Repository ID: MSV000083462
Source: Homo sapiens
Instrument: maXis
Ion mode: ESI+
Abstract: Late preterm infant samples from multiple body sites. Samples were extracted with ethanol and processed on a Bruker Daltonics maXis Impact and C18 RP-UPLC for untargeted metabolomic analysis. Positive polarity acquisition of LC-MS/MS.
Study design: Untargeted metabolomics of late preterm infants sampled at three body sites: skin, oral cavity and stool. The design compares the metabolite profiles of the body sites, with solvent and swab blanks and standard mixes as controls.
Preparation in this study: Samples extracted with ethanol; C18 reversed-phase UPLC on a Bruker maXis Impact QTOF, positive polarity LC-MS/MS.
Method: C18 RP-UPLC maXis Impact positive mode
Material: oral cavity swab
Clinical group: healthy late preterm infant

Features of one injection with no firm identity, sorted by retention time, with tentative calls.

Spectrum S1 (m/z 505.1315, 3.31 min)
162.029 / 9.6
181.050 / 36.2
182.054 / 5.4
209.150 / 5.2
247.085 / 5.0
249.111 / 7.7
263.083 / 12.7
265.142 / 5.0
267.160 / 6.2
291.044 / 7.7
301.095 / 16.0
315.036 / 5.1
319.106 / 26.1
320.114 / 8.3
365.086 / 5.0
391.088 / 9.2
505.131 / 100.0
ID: Best ion formula, uncertain: C24H25O12+. Estimated probability 0.59.
Peaks: 505.131 C24H25O12+ precursor; 391.088 C15H19O12+; 365.086 C17H17O9+; 319.106 C13H19O9+; 315.036 C12H11O10+; 301.095 C13H17O8+; 263.083 C21H11+; 249.111 C14H17O4+; 181.050 C9H9O4+

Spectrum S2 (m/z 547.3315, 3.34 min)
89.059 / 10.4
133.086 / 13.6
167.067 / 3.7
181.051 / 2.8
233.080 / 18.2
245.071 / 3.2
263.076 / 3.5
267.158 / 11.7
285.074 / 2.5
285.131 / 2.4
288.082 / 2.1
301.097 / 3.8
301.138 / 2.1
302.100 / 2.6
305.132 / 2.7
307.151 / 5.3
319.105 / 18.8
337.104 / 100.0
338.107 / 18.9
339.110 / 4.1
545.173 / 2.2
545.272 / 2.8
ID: Composition C24H51O13+; not identified further. This scan alone may not settle the call. Much of the strong signal is not assigned to this ion.

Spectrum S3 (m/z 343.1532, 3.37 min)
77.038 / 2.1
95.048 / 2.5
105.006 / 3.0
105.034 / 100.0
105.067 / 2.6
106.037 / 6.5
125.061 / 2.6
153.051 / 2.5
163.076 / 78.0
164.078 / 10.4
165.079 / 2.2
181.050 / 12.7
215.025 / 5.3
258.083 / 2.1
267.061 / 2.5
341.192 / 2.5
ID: Tentatively Di(propylene glycol) dibenzoate, CC(COCC(C)OC(=O)c1ccccc1)OC(=O)c1ccccc1 (C20H22O5, [M+H]+). Likely class: Benzene and substituted derivatives. Estimated probability 0.59.
Candidates for C20H22O5 [M+H]+, with the chance of each: Di(propylene glycol) dibenzoate, CC(COCC(C)OC(=O)c1ccccc1)OC(=O)c1ccccc1, p=0.59; 2-(2-benzoyloxypropoxy)propyl benzoate, CC(COC(=O)c1ccccc1)OCC(C)OC(=O)c1ccccc1, p=0.11; 3-(3-benzoyloxypropoxy)propyl benzoate, O=C(OCCCOCCCOC(=O)c1ccccc1)c1ccccc1, p=0.10; 2-(1-benzoyloxypropan-2-yloxy)propyl benzoate, CC(COC(=O)c1ccccc1)OC(C)COC(=O)c1ccccc1, p=0.09; something else, p=0.11
Peaks: 181.050 C9H9O4+; 163.076 C10H11O2+; 105.034 C7H5O+

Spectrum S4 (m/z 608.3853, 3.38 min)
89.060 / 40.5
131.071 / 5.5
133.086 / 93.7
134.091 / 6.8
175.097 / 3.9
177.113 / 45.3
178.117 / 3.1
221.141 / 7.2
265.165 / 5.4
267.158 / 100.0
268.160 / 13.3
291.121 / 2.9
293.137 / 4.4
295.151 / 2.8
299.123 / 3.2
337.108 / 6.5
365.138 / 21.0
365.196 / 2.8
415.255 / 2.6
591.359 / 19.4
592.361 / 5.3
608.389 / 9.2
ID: [M+NH4]+ of C26H54O14, probably HO-PEG13-OH, OCCOCCOCCOCCOCCOCCOCCOCCOCCOCCOCCOCCOCCO. Likely class: Organooxygen compounds. Estimated probability 0.72.
Candidates for C26H54O14 [M+NH4]+, with the chance of each: HO-PEG13-OH, OCCOCCOCCOCCOCCOCCOCCOCCOCCOCCOCCOCCOCCO, p=0.72; something else, p=0.28
Peaks: 608.389 C26H58NO14+ precursor; 591.359 C26H55O14+ (loss of NH3); 293.137 C16H21O5+; 267.158 C15H23O4+; 265.165 C12H25O6+; 177.113 C8H17O4+; 133.086 C6H13O3+; 131.071 C6H11O3+; 89.060 C4H9O2+

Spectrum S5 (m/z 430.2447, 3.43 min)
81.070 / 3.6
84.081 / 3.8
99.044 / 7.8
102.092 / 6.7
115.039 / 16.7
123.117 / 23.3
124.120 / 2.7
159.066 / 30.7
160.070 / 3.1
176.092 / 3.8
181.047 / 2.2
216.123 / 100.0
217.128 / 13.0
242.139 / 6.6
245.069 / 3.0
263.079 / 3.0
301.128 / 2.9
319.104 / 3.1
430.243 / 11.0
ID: [M+H]+ of C21H35NO8, probably COC(=O)CCC(=O)OCCN1C(C)(C)CC(OC(=O)CCC(=O)OC)CC1(C)C. Likely class: Carboxylic acids and derivatives. Estimated probability 0.78.
Candidates for C21H35NO8 [M+H]+, with the chance of each: COC(=O)CCC(=O)OCCN1C(C)(C)CC(OC(=O)CCC(=O)OC)CC1(C)C, p=0.78; something else, p=0.22
Peaks: 430.243 C21H36NO8+ precursor; 242.139 C12H20NO4+; 216.123 C10H18NO4+; 159.066 C7H11O4+; 123.117 C9H15+; 115.039 C5H7O3+; 102.092 C5H12NO+; 99.044 C5H7O2+

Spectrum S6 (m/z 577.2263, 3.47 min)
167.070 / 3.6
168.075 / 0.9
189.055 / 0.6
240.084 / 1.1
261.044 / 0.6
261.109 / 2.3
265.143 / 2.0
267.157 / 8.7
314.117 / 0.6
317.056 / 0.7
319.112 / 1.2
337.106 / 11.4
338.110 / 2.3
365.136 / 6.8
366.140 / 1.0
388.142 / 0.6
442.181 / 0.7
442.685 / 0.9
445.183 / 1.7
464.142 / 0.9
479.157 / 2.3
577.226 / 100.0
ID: Best ion formula, uncertain: C27H38NaO12+. Estimated probability 0.58.
Candidates for C27H38O12 [M+Na]+, with the chance of each: Ssioriside, COc1cc(CC(CO)C(COC2OCC(O)C(O)C2O)Cc2cc(OC)c(O)c(OC)c2)cc(OC)c1O, p=0.44; something else, p=0.56
Peaks: 577.226 C27H38NaO12+ precursor; 445.183 C22H30NaO8+; 365.136 C20H22NaO5+; 337.106 C18H18NaO5+; 319.112 C15H20NaO6+; 261.109 C13H18NaO4+; 261.044 C6H13O11+

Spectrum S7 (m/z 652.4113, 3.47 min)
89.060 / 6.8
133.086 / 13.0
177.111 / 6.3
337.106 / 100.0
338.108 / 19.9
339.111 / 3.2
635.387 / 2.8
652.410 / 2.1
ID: Best ion formula, uncertain: C28H62NO15+.

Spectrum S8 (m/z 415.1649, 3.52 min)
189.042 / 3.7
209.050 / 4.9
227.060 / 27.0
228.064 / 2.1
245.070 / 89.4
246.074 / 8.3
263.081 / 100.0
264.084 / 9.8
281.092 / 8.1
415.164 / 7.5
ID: Formula candidates: C25H23N2O4+, score 0.10.

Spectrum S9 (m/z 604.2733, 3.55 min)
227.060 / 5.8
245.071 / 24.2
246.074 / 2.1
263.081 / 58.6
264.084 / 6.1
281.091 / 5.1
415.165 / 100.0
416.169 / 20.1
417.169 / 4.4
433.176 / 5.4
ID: C30H39N5NaO7+; most likely C30H39N5O7 as [M+Na]+. No structure assigned. Another ion of the same compound would help confirm this. Estimated probability 0.75.

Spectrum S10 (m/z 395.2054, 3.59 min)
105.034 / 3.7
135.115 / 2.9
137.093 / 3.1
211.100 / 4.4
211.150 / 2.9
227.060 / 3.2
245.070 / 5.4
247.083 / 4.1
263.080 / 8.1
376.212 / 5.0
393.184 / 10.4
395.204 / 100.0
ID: Composition C19H32NaO7+; not identified further. Another ion of the same compound would help confirm this.

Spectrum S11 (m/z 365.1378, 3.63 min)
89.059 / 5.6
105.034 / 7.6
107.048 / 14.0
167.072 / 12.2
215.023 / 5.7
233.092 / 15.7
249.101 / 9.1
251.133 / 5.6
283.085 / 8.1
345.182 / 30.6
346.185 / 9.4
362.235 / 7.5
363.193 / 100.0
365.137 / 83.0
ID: Best ion formula, uncertain: C20H22NaO5+. This scan alone may not settle the call.

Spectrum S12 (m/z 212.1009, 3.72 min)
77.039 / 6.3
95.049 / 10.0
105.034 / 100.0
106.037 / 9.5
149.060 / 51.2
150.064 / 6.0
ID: Tentatively 2-(2-Hydroxyethoxy)ethyl benzoate, O=C(OCCOCCO)c1ccccc1 (C11H14O4, [M+H]+). Likely class: Benzene and substituted derivatives. What was isolated is the M+1 isotope of that ion. Estimated probability 0.70.

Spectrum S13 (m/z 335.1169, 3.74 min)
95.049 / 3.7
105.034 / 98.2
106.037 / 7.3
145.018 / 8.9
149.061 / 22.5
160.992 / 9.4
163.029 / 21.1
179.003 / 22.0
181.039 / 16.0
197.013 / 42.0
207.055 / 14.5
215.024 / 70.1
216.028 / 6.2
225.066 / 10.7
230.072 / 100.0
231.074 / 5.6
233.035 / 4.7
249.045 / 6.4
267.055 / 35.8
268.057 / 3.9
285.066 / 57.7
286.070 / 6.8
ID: Reads as metal adduct ion. Estimated probability 0.66.

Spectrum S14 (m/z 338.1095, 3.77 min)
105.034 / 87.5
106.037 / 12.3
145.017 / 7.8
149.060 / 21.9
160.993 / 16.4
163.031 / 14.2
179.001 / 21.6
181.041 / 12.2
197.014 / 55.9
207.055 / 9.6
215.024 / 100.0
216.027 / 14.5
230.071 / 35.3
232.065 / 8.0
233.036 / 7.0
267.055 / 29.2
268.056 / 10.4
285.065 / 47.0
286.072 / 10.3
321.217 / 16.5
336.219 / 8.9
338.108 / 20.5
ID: Best ion formula, uncertain: C18H18NaO5+. What was isolated is the M+1 isotope of that ion.

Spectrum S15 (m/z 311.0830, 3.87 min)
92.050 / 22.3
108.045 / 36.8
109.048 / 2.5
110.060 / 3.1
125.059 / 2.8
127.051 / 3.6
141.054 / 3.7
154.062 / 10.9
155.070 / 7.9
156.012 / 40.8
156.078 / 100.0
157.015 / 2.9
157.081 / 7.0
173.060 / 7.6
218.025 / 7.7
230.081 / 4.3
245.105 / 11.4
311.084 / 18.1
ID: [M+H]+ of C12H14N4O4S, probably Sulfadimethoxine, COc1cc(NS(=O)(=O)c2ccc(N)cc2)nc(OC)n1. Likely class: Benzene and substituted derivatives. Estimated probability 0.79.
Candidates for C12H14N4O4S [M+H]+, with the chance of each: Sulfadimethoxine, COc1cc(NS(=O)(=O)c2ccc(N)cc2)nc(OC)n1, p=0.79; sulphamoprine, COc1cc(OC)nc(NS(=O)(=O)c2ccc(N)cc2)n1, p=0.09; Sulfadoxine, COc1ncnc(NS(=O)(=O)c2ccc(N)cc2)c1OC, p=0.05; something else, p=0.07
Peaks: 311.084 C12H15N4O4S+ precursor; 245.105 C12H13N4O2+ (loss of H2O2S); 218.025 C6H8N3O4S+ (loss of C6H7N); 156.078 C6H10N3O2+; 156.012 C6H6NO2S+; 155.070 C8H11O3+; 154.062 C6H8N3O2+; 108.045 C6H6NO+; 92.050 C6H6N+

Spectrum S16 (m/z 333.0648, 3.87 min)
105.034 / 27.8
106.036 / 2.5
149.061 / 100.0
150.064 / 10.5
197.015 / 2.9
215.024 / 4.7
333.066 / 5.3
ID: [M+Na]+ of C12H14N4O4S, probably Sulfadimethoxine, COc1cc(NS(=O)(=O)c2ccc(N)cc2)nc(OC)n1. Likely class: Benzene and substituted derivatives. Another ion of the same compound would help confirm this. Estimated probability 0.74.
Peaks: 333.066 C12H14N4NaO4S+ precursor; 149.061 C9H9O2+; 105.034 C7H5O+

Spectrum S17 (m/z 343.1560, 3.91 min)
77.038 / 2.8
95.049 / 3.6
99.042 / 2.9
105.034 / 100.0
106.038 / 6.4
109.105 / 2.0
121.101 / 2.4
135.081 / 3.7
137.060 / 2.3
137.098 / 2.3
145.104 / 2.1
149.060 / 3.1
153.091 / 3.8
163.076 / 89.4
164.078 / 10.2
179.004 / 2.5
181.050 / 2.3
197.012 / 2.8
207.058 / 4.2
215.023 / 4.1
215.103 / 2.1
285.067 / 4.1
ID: Tentatively Di(propylene glycol) dibenzoate, CC(COCC(C)OC(=O)c1ccccc1)OC(=O)c1ccccc1 (C20H22O5, [M+H]+). Estimated probability 0.59.
Candidates for C20H22O5 [M+H]+, with the chance of each: Di(propylene glycol) dibenzoate, CC(COCC(C)OC(=O)c1ccccc1)OC(=O)c1ccccc1, p=0.59; 2-(2-benzoyloxypropoxy)propyl benzoate, CC(COC(=O)c1ccccc1)OCC(C)OC(=O)c1ccccc1, p=0.11; 3-(3-benzoyloxypropoxy)propyl benzoate, O=C(OCCCOCCCOC(=O)c1ccccc1)c1ccccc1, p=0.10; 2-(1-benzoyloxypropan-2-yloxy)propyl benzoate, CC(COC(=O)c1ccccc1)OC(C)COC(=O)c1ccccc1, p=0.09; something else, p=0.11
Peaks: 163.076 C10H11O2+; 105.034 C7H5O+

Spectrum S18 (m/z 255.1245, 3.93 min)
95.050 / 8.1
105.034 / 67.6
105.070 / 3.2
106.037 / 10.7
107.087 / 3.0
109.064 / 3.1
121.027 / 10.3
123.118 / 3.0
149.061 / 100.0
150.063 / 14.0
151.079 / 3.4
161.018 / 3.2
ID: [M+H]+ of C13H18O5, probably 2-[2-(2-hydroxyethoxy)ethoxy]ethyl benzoate, O=C(OCCOCCOCCO)c1ccccc1. Likely class: Benzene and substituted derivatives. Estimated probability 0.78.
Candidates for C13H18O5 [M+H]+, with the chance of each: 2-[2-(2-hydroxyethoxy)ethoxy]ethyl benzoate, O=C(OCCOCCOCCO)c1ccccc1, p=0.78; something else, p=0.22
Peaks: 149.061 C9H9O2+; 121.027 C7H5O2+; 105.034 C7H5O+ benzoyl; 95.050 C6H7O+

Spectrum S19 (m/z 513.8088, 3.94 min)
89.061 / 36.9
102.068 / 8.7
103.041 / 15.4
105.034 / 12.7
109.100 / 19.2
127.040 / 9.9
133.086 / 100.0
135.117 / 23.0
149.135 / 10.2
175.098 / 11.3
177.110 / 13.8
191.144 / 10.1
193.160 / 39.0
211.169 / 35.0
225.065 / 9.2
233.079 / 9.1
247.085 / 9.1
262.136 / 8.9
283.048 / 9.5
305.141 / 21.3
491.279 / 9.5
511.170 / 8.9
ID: Fragments with one fitting formula: 89.061 C4H9O2+.

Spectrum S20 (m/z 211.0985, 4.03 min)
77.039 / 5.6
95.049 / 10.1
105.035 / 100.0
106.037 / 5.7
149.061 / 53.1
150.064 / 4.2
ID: [M+H]+ of C11H14O4, probably 2-(2-Hydroxyethoxy)ethyl benzoate, O=C(OCCOCCO)c1ccccc1. Likely class: Benzene and substituted derivatives. Estimated probability 0.75.
Candidates for C11H14O4 [M+H]+, with the chance of each: 2-(2-Hydroxyethoxy)ethyl benzoate, O=C(OCCOCCO)c1ccccc1, p=0.75; something else, p=0.25
Peaks: 149.061 C9H9O2+ (loss of C2H6O2); 105.035 C7H5O+ benzoyl; 95.049 C6H7O+; 77.039 C6H5+ phenyl

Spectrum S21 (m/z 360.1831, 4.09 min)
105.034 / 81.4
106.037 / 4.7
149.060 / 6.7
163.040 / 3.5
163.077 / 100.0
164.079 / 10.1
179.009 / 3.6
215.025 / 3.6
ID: Tentatively Di(propylene glycol) dibenzoate, CC(COCC(C)OC(=O)c1ccccc1)OC(=O)c1ccccc1 (C20H22O5, [M+NH4]+). Likely class: Benzene and substituted derivatives. Estimated probability 0.63.
Candidates for C20H22O5 [M+NH4]+, with the chance of each: Di(propylene glycol) dibenzoate, CC(COCC(C)OC(=O)c1ccccc1)OC(=O)c1ccccc1, p=0.63; 2-(2-benzoyloxypropoxy)propyl benzoate, CC(COC(=O)c1ccccc1)OCC(C)OC(=O)c1ccccc1, p=0.14; 2-(1-benzoyloxypropan-2-yloxy)propyl benzoate, CC(COC(=O)c1ccccc1)OC(C)COC(=O)c1ccccc1, p=0.06; 3-(3-benzoyloxypropoxy)propyl benzoate, O=C(OCCCOCCCOC(=O)c1ccccc1)c1ccccc1, p=0.04; something else, p=0.13
Peaks: 163.077 C10H11O2+; 149.060 C9H9O2+; 105.034 C7H5O+

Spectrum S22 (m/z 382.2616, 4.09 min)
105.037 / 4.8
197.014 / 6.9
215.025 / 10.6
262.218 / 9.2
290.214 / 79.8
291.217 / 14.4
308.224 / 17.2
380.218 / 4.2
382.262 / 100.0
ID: Best ion formula, uncertain: C21H36NO5+. Estimated probability 0.67.
Candidates for C21H35NO5 [M+H]+, with the chance of each: 2,3-dihydroxypropyl 4-(11-hydroxyundecylamino)benzoate, O=C(OCC(O)CO)c1ccc(NCCCCCCCCCCCO)cc1, p=0.15; something else, p=0.85
Peaks: 382.262 C21H36NO5+ precursor; 308.224 C18H30NO3+ (loss of C3H6O2); 290.214 C18H28NO2+ (loss of C3H8O3); 262.218 C17H28NO+
